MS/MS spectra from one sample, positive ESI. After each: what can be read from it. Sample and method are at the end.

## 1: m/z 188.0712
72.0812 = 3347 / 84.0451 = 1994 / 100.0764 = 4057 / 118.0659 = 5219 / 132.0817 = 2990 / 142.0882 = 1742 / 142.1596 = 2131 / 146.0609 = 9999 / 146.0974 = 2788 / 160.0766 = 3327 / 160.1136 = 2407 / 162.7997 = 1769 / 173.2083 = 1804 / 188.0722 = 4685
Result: Composition C11H10NO2+; not identified further. CE 50.

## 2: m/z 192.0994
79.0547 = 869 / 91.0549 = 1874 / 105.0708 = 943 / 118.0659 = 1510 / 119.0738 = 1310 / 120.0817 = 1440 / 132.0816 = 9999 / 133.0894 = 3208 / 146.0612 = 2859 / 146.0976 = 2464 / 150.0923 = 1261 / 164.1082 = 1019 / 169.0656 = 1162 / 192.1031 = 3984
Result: By mass alone: 118.0659 C8H8N+, 79.0547 C6H7+. No formula scored well. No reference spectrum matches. CE 60.

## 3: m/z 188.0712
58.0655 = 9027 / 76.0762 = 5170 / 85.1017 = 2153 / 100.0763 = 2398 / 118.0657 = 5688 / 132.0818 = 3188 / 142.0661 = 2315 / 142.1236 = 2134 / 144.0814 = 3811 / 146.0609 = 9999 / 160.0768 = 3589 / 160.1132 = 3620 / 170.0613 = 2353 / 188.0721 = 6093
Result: Composition C11H10NO2+; not identified further. CE 50.

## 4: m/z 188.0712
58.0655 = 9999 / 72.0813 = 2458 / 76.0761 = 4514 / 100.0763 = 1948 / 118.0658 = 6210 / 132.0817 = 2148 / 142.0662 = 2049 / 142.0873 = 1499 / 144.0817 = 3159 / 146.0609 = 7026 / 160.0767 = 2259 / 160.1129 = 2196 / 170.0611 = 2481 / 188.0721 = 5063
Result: Composition C11H10NO2+; not identified further. CE 50.

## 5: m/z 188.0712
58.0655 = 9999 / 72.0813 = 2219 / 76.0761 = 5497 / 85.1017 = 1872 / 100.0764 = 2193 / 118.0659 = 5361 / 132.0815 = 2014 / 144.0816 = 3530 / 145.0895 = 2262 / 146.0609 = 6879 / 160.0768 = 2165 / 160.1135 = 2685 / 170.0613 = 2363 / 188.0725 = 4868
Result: Composition C11H10NO2+; not identified further. CE 50.

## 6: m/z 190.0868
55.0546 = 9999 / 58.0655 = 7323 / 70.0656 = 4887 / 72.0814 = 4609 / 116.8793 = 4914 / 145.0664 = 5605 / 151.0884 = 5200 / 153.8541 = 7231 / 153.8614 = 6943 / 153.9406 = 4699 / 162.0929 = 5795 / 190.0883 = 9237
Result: Ion formula probably C11H12NO2+. Estimated probability 0.69. CE 60.
Ranked candidates for C11H11NO2 [M+H]+: 3-methyl-2,4-dihydro-3-benzazepine-1,5-dione, CN1CC(=O)c2ccccc2C(=O)C1 0.10; N-(7-hydroxy-3,4-dihydronaphthalen-2-yl)formamide, O=CNC1=Cc2cc(O)ccc2CC1 0.05; 4-prop-1-enyl-4H-1,2-benzoxazin-3-one, CC=CC1C(=O)NOc2ccccc21 0.04; something else 0.81
Peaks: 190.0883: C11H12NO2+ precursor; 162.0929: C10H12NO+ (CO lost); 145.0664: C10H9O+ (CH3NO lost); 70.0656: C4H8N+; 58.0655: C3H8N+; 55.0546: C4H7+

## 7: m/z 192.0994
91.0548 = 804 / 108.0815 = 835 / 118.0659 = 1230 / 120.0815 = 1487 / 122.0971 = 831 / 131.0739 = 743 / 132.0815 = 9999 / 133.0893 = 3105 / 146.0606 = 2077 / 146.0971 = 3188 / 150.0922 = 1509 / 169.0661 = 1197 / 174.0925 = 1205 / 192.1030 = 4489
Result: By mass alone: 146.0606 C9H8NO+, 122.0971 C8H12N+, 120.0815 C8H10N+, 118.0659 C8H8N+, 108.0815 C7H10N+. No formula scored well. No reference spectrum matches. CE 60.

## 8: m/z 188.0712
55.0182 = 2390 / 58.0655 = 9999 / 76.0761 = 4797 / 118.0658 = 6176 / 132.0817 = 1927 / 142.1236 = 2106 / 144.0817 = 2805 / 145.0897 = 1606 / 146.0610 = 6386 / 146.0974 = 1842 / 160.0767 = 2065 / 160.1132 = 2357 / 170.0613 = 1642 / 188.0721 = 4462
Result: Composition C11H10NO2+; not identified further. CE 50.

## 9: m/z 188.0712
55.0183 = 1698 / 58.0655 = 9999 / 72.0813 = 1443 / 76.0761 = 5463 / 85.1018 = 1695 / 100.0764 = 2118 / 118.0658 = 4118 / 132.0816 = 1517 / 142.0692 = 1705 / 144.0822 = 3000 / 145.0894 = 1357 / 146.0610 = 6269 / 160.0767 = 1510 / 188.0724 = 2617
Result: Composition C11H10NO2+; not identified further. CE 50.

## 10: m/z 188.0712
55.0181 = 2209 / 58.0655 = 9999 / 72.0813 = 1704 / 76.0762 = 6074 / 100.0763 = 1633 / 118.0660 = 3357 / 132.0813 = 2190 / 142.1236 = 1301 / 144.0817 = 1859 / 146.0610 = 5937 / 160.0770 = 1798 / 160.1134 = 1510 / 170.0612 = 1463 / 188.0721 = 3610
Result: Composition C11H10NO2+; not identified further. CE 50.

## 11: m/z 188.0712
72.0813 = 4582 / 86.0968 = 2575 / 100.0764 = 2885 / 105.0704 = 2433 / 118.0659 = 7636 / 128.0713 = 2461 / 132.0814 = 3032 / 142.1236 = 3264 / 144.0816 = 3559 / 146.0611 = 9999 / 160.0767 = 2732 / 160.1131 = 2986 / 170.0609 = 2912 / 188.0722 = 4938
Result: Composition C11H10NO2+; not identified further. CE 50.

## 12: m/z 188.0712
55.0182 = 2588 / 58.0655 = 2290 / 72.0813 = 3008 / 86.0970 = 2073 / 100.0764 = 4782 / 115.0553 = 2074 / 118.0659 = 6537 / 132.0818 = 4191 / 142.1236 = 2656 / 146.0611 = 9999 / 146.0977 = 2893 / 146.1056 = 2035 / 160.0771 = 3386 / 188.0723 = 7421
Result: Composition C11H10NO2+; not identified further. CE 50.

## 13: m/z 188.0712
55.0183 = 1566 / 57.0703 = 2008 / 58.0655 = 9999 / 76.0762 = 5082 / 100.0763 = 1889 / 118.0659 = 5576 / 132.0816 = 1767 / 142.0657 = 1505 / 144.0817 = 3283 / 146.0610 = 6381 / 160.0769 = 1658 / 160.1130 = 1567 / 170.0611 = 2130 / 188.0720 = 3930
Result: Composition C11H10NO2+; not identified further. CE 50.

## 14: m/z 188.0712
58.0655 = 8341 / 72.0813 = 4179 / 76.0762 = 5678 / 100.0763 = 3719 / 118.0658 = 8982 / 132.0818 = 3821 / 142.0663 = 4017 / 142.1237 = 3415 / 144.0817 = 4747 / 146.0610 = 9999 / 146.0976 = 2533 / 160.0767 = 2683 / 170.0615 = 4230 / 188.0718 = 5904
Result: Composition C11H10NO2+; not identified further. CE 50.

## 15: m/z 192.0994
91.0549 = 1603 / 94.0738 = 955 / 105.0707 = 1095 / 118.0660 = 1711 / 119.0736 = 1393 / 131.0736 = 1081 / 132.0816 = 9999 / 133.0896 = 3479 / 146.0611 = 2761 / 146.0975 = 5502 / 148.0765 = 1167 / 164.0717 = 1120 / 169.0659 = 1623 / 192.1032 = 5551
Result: No formula scored well. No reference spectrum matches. CE 60.

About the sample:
Instrument: Thermo Orbitrap Exploris 480
Material: feces
Extract: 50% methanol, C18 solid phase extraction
Clinical group: healthy control
This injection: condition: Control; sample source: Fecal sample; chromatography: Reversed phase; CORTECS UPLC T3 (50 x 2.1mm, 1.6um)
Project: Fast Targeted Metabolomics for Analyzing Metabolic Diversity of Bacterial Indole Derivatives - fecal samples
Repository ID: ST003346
